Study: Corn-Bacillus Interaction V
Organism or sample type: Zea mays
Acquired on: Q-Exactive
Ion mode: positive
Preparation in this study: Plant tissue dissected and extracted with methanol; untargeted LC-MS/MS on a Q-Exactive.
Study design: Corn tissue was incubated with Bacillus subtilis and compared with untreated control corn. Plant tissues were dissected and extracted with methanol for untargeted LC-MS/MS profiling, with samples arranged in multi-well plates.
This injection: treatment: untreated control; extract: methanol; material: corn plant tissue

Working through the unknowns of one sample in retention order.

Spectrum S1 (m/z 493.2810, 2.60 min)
493.2810 = 1000 "C28H37N4O4+ precursor"; 265.0858 = 356 "C17H13O3+"; 155.1181 = 213 "C8H15N2O+"; 251.0700 = 167 "C16H11O3+"; 98.0965 = 108 "C6H12N+"; 229.2027 = 104 "C11H25N4O+"; 119.0493 = 100 "C8H7O+"; 112.1122 = 75 "C7H14N+"; 464.2533 = 74 "C27H34N3O4+ (loss of CH3N)"; 100.0757 = 71 "C5H10NO+"; 129.1386 = 71 "C7H17N2+"; 266.0889 = 68; 214.1920 = 67 "C11H24N3O+"; 322.1437 = 57 "C20H20NO3+"; 84.0809 = 54 "C5H10N+"; 133.1013 = 54 "C10H13+"; 476.2556 = 48 "C28H34N3O4+ (loss of NH3)"; 450.2393 = 47 "C26H32N3O4+ (loss of C2H5N)"; 120.0575 = 46 "C8H8O+•"; 253.0861 = 42 "C16H13O3+"; 212.1756 = 37 "C11H22N3O+"; 147.0441 = 37 "C9H7O2+"
ID: Tentatively O=C1CC2NCCCNCCCCN(CCCN1)C(=O)C1c3c(cccc32)OC1c1ccc(O)cc1 or a related isomer (C28H36N4O4, [M+H]+).
Possible structures for C28H36N4O4 [M+H]+ (probability): O=C1C2c3cc(ccc3OC2c2ccc(O)cc2)C2CC(O)=NCCCN1CCCCNCCCN2: 0.27; O=C1CC2NCCCNCCCCN(CCCN1)C(=O)C=Cc1ccc(O)c(c1)Oc1ccc2cc1: 0.15; O=C1CC2NCCCNCCCCN(CCCN1)C(=O)C1c3c(cccc32)OC1c1ccc(O)cc1: 0.14; not listed: 0.44

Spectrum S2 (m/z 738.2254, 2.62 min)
299.0545 = 1000 "C16H11O6+"; 329.0655 = 949 "C17H13O7+"; 592.1671 = 451 "C27H30NO14+"; 394.0927 = 425 "C21H16NO7+"; 230.1026 = 390 "C10H16NO5+"; 430.1137 = 378 "C21H20NO9+"; 412.1032 = 346 "C21H18NO8+"; 413.0973 = 343; 368.0771 = 307 "C19H14NO7+"; 85.0286 = 295 "C4H5O2+"; 327.0497 = 271 "C17H11O7+"; 287.0548 = 261 "C15H11O6+"; 593.1626 = 236; 395.0874 = 214; 314.0661 = 207 "C16H12NO6+"; 339.0558 = 207 "C11H15O12+"; 300.0580 = 199; 330.0679 = 189; 575.1445 = 155 "C30H25NO11+•"; 86.0602 = 142 "C4H8NO+"; 315.0546 = 129; 431.1177 = 119
ID: Best ion formula, uncertain: C33H40NO18+.

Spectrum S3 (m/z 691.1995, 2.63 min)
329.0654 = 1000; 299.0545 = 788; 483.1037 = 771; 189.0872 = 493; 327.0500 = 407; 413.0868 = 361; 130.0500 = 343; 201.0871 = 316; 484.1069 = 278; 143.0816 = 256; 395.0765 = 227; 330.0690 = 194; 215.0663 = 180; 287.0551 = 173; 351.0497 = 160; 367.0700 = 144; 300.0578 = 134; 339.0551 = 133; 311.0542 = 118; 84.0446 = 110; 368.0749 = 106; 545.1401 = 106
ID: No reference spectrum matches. No confident formula. Precursor loses C6H10O4 to 545.1401. By mass alone: 143.0816 C6H11N2O2+, 130.0500 C5H8NO3+, 84.0446 C4H6NO+.

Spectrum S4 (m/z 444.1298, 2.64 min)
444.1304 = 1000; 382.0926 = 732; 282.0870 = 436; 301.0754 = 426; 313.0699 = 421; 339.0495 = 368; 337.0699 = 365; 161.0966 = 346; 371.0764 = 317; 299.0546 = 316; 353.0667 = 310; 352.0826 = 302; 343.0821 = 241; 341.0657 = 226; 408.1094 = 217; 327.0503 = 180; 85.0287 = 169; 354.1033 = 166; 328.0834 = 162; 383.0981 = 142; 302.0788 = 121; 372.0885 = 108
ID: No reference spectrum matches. No confident formula. Precursor loses 2 H2O to 408.1094, C3H9NO2 to 353.0667. By mass alone: 85.0287 C4H5O2+.

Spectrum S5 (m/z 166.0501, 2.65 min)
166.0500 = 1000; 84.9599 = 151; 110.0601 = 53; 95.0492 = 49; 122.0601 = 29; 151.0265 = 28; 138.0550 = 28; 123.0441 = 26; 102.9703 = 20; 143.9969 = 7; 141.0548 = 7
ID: Likely calcium adduct ion: CaC2H12N3O3+.

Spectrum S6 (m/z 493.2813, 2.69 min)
493.2812 = 1000 "C28H37N4O4+ precursor"; 265.0857 = 379 "C17H13O3+"; 155.1180 = 243 "C8H15N2O+"; 251.0705 = 149 "C16H11O3+"; 98.0965 = 116 "C6H12N+"; 229.2028 = 113 "C11H25N4O+"; 119.0493 = 94 "C8H7O+"; 464.2542 = 79 "C27H34N3O4+ (loss of CH3N)"; 100.0758 = 78 "C5H10NO+"; 120.0574 = 74 "C8H8O+•"; 112.1122 = 73 "C7H14N+"; 266.0888 = 70; 214.1949 = 62; 129.1387 = 62 "C7H17N2+"; 476.2549 = 59 "C28H34N3O4+ (loss of NH3)"; 450.2401 = 55 "C26H32N3O4+ (loss of C2H5N)"; 322.1443 = 48 "C20H20NO3+"; 84.0810 = 46 "C5H10N+"; 212.1792 = 36; 169.1362 = 33; 253.0894 = 30; 156.1232 = 28
ID: Tentatively O=C1C2c3cc(ccc3OC2c2ccc(O)cc2)C2CC(O)=NCCCN1CCCCNCCCN2 or a related isomer (C28H36N4O4, [M+H]+).
Possible structures for C28H36N4O4 [M+H]+ (probability): O=C1C2c3cc(ccc3OC2c2ccc(O)cc2)C2CC(O)=NCCCN1CCCCNCCCN2: 0.35; O=C1CC2NCCCNCCCCN(CCCN1)C(=O)C=Cc1ccc(O)c(c1)Oc1ccc2cc1: 0.12; O=C1CC2NCCCNCCCCN(CCCN1)C(=O)C1c3c(cccc32)OC1c1ccc(O)cc1: 0.11; O=C1CC2NCCCCNCCCN(CCCN1)C(=O)C1c3cc2ccc3OC1c1ccc(O)cc1: 0.06; not listed: 0.36

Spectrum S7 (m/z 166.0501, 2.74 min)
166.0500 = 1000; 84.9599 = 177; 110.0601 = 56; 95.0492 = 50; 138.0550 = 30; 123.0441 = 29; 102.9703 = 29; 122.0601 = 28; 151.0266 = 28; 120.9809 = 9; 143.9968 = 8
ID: Likely calcium adduct ion: CaC2H12N3O3+.

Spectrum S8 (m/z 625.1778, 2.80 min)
329.0654 = 1000 "C17H13O7+"; 299.0547 = 474 "C16H11O6+"; 165.1025 = 454; 373.0565 = 409 "C18H13O9+"; 85.0286 = 241 "C4H5O2+"; 330.0692 = 200; 341.0663 = 193 "C18H13O7+"; 313.0713 = 186 "C17H13O6+"; 395.0750 = 148; 359.0765 = 145 "C18H15O8+"; 357.0596 = 143 "C18H13O8+"; 403.0689 = 131; 311.0544 = 129 "C17H11O6+"; 315.0492 = 121 "C16H11O7+"; 327.0558 = 110 "C10H15O12+"; 339.0552 = 109 "C11H15O12+"; 229.1587 = 101 "C16H21O+"; 387.0798 = 98; 343.0866 = 95 "C11H19O12+"; 355.0515 = 94 "C11H15O13+"; 300.0633 = 86; 317.0714 = 81 "C9H17O12+"
ID: Best ion formula, uncertain: C28H33O16+. A better scan would help confirm this.
